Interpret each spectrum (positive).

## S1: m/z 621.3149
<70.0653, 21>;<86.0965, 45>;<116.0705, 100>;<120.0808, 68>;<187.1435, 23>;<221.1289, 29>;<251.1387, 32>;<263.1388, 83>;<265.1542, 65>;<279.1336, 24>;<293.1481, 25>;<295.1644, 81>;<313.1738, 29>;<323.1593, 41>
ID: C30H45N4O10+; most likely C30H44N4O10 as [M+H]+. No structure assigned. Confidence 0.88. Retention time: 180 s.

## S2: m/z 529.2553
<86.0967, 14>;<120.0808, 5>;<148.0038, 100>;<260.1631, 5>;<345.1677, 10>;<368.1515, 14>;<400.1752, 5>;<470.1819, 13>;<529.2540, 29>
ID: Precursor loses C3H9N to 470.1819. C23H42N2NaO8S+; most likely C23H42N2O8S as [M+Na]+. No structure assigned. Another ion of the same compound would help confirm this. Confidence 0.72. Retention time: 221 s.

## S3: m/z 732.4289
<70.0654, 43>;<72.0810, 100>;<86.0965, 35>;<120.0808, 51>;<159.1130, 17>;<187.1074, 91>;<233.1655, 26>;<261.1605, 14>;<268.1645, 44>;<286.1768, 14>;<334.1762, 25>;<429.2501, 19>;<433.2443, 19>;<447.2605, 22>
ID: Fragments with one fitting formula: 120.0808 C8H10N+, 72.0810 C4H10N+, 70.0654 C4H8N+. Possible markers: 120.0808 (phenylalanine immonium), 70.0654 (proline immonium). Retention time: 204 s.

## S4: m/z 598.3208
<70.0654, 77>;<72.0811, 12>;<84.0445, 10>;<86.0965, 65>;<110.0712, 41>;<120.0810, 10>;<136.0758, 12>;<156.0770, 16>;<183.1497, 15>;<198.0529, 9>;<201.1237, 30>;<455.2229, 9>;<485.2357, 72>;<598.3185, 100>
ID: [M+Na]+ of C29H45N5O7; a weak lead is CCC(C)C(NC(=O)C(CO)NC(=O)C1CCCN1C(=O)C(CC(C)C)NC(=O)C(N)Cc1ccccc1)C(=O)O or something close to it. Class: Polypeptides. Another ion of the same compound would help confirm this. Confidence 0.51. Retention time: 199 s.

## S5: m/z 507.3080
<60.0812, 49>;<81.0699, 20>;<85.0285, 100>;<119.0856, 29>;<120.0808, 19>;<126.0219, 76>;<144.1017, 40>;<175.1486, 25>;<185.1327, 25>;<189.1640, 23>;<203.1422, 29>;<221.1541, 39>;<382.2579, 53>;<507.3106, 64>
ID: Fragments with one fitting formula: 144.1017 C7H14NO2+, 85.0285 C4H5O2+, 60.0812 C3H10N+. Possible markers: 85.0285 (the acylcarnitine marker). Retention time: 219 s.

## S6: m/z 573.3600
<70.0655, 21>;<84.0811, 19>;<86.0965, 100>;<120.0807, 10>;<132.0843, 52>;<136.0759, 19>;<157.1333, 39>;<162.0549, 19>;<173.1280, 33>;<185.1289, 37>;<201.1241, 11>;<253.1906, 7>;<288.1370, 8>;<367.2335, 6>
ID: Fragments with one fitting formula: 157.1333 C8H17N2O+, 86.0965 C5H12N+, 70.0655 C4H8N+. Possible markers: 86.0965 (leucine or isoleucine immonium), 70.0655 (proline immonium). Retention time: 198 s.

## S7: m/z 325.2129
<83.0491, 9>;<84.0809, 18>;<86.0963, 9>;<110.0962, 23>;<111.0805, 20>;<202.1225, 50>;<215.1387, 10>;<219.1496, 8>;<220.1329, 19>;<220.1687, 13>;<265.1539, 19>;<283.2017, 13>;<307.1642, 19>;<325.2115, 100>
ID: Precursor loses C2H2O to 283.2017. Fragments with one fitting formula: 111.0805 C7H11O+, 110.0962 C7H12N+, 84.0809 C5H10N+. Possible markers: 84.0809 (lysine or pipecolate immonium). Retention time: 204 s.

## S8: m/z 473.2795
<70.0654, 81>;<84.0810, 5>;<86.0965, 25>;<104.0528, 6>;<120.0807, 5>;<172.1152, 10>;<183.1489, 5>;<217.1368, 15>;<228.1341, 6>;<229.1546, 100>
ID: Fragments with one fitting formula: 86.0965 C5H12N+, 70.0654 C4H8N+. Possible markers: 86.0965 (leucine or isoleucine immonium), 70.0654 (proline immonium). Formula candidates: C22H41N4O5S+, score 0.15. Retention time: 192 s.

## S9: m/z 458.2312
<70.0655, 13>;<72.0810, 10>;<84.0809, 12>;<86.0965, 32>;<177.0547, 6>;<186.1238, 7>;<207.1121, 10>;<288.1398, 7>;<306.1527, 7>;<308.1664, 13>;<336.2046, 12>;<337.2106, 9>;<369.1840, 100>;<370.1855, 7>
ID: Fragments with one fitting formula: 86.0965 C5H12N+, 84.0809 C5H10N+, 70.0655 C4H8N+. Possible markers: 86.0965 (leucine or isoleucine immonium). Formula candidates: C21H36N3O6S+, score 0.19. Retention time: 179 s.

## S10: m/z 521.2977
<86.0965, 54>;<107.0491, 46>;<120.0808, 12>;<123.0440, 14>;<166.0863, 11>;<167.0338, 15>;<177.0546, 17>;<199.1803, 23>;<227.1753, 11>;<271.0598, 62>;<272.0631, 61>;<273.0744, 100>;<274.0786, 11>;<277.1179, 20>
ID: Tentative composition C26H41N4O7+. This scan alone may not settle the call. Confidence 0.75. Retention time: 202 s.

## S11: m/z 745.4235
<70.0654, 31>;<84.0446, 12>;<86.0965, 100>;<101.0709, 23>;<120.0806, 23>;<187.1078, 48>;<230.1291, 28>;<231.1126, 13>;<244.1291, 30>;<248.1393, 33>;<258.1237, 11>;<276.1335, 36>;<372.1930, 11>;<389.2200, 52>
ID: Tentative composition C36H57N8O9+. Class: Polypeptides. Confidence 0.69. Retention time: 208 s.

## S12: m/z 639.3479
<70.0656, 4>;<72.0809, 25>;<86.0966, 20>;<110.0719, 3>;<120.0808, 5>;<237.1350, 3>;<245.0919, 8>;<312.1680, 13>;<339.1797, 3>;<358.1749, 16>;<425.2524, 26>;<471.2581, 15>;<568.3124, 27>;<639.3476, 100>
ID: C31H48N6NaO7+; most likely C31H48N6O7 as [M+Na]+. No structure assigned. Class: Polypeptides. Another ion of the same compound would help confirm this. Confidence 0.89. Retention time: 213 s.

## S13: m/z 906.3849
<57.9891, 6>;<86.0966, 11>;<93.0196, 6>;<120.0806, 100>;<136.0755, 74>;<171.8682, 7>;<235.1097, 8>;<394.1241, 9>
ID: Fragments with one fitting formula: 136.0755 C8H10NO+, 120.0806 C8H10N+, 86.0966 C5H12N+. Possible markers: 136.0755 (tyrosine immonium), 120.0806 (phenylalanine immonium). Retention time: 218 s.

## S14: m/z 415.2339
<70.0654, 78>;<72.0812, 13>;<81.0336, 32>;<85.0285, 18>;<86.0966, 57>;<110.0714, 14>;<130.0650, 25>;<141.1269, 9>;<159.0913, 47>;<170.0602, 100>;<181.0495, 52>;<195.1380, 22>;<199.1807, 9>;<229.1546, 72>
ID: Tentative composition C22H31N4O4+. This scan alone may not settle the call. Confidence 0.70. Retention time: 197 s.
Possible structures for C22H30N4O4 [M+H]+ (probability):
  CCC(C)C(NC(=O)C1CCCN1C(=O)C(N)Cc1c[nH]c2ccccc12)C(=O)O, p=0.31
  CC(C)CC(NC(=O)C1CCCN1C(=O)C(N)Cc1c[nH]c2ccccc12)C(=O)O, p=0.03
  other, p=0.66

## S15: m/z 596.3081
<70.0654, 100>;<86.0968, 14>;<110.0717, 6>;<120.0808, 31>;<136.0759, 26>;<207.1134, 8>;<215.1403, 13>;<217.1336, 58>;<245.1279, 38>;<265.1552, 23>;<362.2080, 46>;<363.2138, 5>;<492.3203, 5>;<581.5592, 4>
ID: Fragments with one fitting formula: 136.0759 C8H10NO+, 120.0808 C8H10N+, 70.0654 C4H8N+. Possible markers: 136.0759 (tyrosine immonium), 120.0808 (phenylalanine immonium), 70.0654 (proline immonium). Retention time: 196 s.

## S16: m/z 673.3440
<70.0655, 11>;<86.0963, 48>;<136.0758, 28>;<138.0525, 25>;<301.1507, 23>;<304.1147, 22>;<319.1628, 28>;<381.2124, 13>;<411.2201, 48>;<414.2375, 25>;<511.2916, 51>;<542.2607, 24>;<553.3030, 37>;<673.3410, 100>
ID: Precursor loses C6H10O5 to 511.2916. Fragments with one fitting formula: 136.0758 C8H10NO+, 86.0963 C5H12N+, 70.0655 C4H8N+. Possible markers: 136.0758 (tyrosine immonium), 70.0655 (proline immonium). Retention time: 206 s.

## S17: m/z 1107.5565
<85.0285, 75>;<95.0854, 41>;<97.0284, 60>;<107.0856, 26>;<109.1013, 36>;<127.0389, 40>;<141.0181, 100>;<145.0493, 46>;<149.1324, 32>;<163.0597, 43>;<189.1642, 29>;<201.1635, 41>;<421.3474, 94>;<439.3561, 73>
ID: [M+H]+ of C53H86O24; a weak lead is CC1(C)CC2C3=CCC4C5(C)CCC(OC6OC(C(=O)O)C(O)C(O)C6OC6OC(CO)C(O)C(O)C6OC6OC(CO)C(O)C(O)C6O)C(C)(CO)C5CCC4(C)C3(C)CCC2(C)C(OC2OCC(O)C(O)C2O)C1O or something close to it. Class: Prenol lipids. Confidence 0.53. Retention time: 217 s.
Possible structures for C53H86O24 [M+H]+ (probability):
  Soyasaponin A2, CC1(C)CC2C3=CCC4C5(C)CCC(OC6OC(C(=O)O)C(O)C(O)C6OC6OC(CO)C(O)C(O)C6O)C(C)(CO)C5CCC4(C)C3(C)CCC2(C)C(OC2OCC(O)C(OC3OC(CO)C(O)C(O)C3O)C2O)C1O, p=0.30
  CC1(C)CC2C3=CCC4C5(C)CCC(OC6OC(C(=O)O)C(O)C(O)C6OC6OC(CO)C(O)C(O)C6O)C(C)(CO)C5CCC4(C)C3(C)CCC2(C)C(OC2OCC(O)C(O)C2OC2OC(CO)C(O)C(O)C2O)C1O, p=0.12
  CC1(C)CC2C3=CCC4C5(C)CCC(OC6OC(C(=O)O)C(O)C(O)C6OC6OC(CO)C(O)C(O)C6OC6OC(CO)C(O)C(O)C6O)C(C)(CO)C5CCC4(C)C3(C)CCC2(C)C(OC2OCC(O)C(O)C2O)C1O, p=0.06
  CC1(C)CC(O)C2(CO)C(O)CC3(C)C(=CCC4C5(C)CCC(OC6OC(C(=O)O)C(O)C(OC7OCC(O)C(O)C7OC7OC(CO)C(O)C(O)C7O)C6OC6OC(CO)C(O)C(O)C6O)C(C)(C)C5CCC43C)C2C1, p=0.06
  other, p=0.46

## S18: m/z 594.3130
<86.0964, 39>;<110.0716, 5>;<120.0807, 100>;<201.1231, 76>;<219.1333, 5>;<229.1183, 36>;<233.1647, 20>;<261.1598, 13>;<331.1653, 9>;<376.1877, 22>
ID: [M+H]+ of C28H43N5O9; a weak lead is CC(C)CC(NC(=O)C(NC(=O)C(N)CCC(=O)O)C(C)C)C(=O)NC(Cc1ccccc1)C(=O)NC(CO)C(=O)O or something close to it. Class: Polypeptides. Confidence 0.53. Retention time: 193 s.

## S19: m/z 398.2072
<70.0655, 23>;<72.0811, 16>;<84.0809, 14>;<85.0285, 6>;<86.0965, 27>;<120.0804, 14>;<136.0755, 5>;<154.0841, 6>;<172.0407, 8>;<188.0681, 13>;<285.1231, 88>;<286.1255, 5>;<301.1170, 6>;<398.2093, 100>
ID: C17H33N3NaO4S+; most likely C17H33N3O4S as [M+Na]+. No structure assigned. Confidence 0.77. Retention time: 186 s.

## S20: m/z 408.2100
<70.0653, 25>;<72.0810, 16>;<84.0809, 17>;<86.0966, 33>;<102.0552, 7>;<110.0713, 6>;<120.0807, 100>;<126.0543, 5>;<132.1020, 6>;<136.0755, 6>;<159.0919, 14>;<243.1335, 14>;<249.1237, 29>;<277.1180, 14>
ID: Fragments with one fitting formula: 120.0807 C8H10N+, 86.0966 C5H12N+, 70.0653 C4H8N+. Possible markers: 120.0807 (phenylalanine immonium), 86.0966 (leucine or isoleucine immonium), 70.0653 (proline immonium). Retention time: 189 s.

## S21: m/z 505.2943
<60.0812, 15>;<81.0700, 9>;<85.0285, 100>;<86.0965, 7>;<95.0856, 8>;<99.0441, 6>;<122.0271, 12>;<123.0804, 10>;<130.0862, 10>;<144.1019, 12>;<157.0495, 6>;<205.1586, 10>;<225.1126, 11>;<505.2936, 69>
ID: Fragments with one fitting formula: 144.1019 C7H14NO2+, 85.0285 C4H5O2+, 60.0812 C3H10N+. Possible markers: 85.0285 (the acylcarnitine marker). Formula candidates: C24H45N2O7S+, score 0.20. Retention time: 206 s.

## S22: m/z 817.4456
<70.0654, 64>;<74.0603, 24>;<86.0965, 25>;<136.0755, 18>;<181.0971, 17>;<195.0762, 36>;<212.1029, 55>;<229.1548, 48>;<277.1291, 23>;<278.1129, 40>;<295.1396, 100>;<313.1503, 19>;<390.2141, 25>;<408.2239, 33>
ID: Tentative composition C39H61N8O11+. Confidence 0.56. Retention time: 199 s.

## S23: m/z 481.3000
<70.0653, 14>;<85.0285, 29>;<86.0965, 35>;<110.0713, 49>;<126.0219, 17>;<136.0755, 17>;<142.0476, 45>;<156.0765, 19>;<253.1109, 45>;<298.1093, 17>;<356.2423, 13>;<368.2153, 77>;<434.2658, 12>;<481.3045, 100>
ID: Fragments with one fitting formula: 110.0713 C5H8N3+, 86.0965 C5H12N+, 85.0285 C4H5O2+. Possible markers: 110.0713 (histidine immonium), 86.0965 (leucine or isoleucine immonium). Retention time: 196 s.

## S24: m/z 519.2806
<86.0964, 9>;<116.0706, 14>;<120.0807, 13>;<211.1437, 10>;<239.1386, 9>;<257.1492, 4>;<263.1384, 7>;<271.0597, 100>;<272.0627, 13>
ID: Tentative composition C26H39N4O7+. Confidence 0.55. Retention time: 182 s.

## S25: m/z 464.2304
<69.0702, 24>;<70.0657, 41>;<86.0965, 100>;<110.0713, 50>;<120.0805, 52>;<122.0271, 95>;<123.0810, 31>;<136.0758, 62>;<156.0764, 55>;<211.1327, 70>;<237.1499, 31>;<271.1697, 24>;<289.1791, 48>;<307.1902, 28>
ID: Tentative composition C21H38NO8S+. Another ion of the same compound would help confirm this. Confidence 0.60. Retention time: 191 s.

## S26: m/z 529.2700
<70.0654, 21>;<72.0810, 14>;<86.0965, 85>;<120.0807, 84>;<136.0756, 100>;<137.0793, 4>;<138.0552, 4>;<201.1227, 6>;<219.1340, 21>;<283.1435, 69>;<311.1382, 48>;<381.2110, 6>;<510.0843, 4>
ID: Fragments with one fitting formula: 136.0756 C8H10NO+, 120.0807 C8H10N+, 86.0965 C5H12N+. Possible markers: 136.0756 (tyrosine immonium), 120.0807 (phenylalanine immonium), 86.0965 (leucine or isoleucine immonium). Formula candidates: C32H37N2O5+, score 0.23. Retention time: 176 s.

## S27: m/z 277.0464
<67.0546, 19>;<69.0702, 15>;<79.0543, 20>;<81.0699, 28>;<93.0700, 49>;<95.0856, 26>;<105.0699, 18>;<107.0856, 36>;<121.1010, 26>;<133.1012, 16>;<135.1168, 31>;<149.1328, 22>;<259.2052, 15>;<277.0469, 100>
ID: Fragments with one fitting formula: 107.0856 C8H11+, 93.0700 C7H9+, 81.0699 C6H9+. Retention time: 220 s.

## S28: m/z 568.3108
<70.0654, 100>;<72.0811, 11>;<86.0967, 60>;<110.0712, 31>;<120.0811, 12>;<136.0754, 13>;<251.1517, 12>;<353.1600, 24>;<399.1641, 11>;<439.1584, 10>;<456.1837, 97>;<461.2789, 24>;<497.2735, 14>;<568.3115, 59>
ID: C28H43N5NaO6+; most likely C28H43N5O6 as [M+Na]+. No structure assigned. Class: Polypeptides. Another ion of the same compound would help confirm this. Confidence 0.83. Retention time: 195 s.

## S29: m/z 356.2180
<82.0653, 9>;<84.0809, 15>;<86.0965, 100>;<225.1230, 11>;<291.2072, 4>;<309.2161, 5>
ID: Fragments with one fitting formula: 86.0965 C5H12N+, 84.0809 C5H10N+, 82.0653 C5H8N+. Possible markers: 86.0965 (leucine or isoleucine immonium), 84.0809 (lysine or pipecolate immonium). Formula candidates: C17H30N3O5+, score 0.84. Top candidate: [M+H]+ of C17H29N3O5. Retention time: 202 s.

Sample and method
Source: Mus musculus
Acquired on: Q Exactive
Latitude and longitude as deposited: 42.06 N, 87.67 W
Sleep: ad libitum
Time: necropsy
Method: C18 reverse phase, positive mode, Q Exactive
Treatment: MV
Extract: methanol-water (1:1)
Strain: C57BL/6N
Material: stool
Data set: ONR Primary - Stool
